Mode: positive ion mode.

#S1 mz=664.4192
184.0739  100 C5H15NO4P+; 86.0973  67 C5H12N+;
125.0003  28 C2H6O4P+; 664.4193  27 C33H63NO10P+ precursor;
60.0817  18 C3H10N+; 71.0740  6;
104.1077  6 C5H14NO+; 98.9849  4 H4O4P+;
68.9849  2; 56.0506  2;
362.7833  2; 57.0708  2;
559.1373  1; 367.3667  1;
138.9497  1
Assignment: Ion formula probably C33H63NO10P+. tR 799 s.

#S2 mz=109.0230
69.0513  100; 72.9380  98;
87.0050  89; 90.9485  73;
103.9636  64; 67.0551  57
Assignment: Reads as inorganic or metal-containing ion. A better scan would help confirm this. tR 798 s.

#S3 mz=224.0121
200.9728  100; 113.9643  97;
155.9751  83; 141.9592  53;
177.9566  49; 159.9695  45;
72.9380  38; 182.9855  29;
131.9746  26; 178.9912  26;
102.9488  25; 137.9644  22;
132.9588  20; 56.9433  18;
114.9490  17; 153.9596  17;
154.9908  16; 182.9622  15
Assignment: Reads as inorganic or metal-containing ion. tR 797 s.

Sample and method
Organism: Mus musculus
Acquired on: Q Exactive
Preparation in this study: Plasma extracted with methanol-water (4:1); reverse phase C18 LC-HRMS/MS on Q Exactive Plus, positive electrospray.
This injection: treatment: antibiotics; method: C18 positive, Q Exactive Plus; extract: methanol-water (4:1); strain: C57Bl/6j; material: blood plasma; health: healthy
Dataset: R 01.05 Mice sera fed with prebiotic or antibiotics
Keywords: C57Bl/6, Mice, plasma
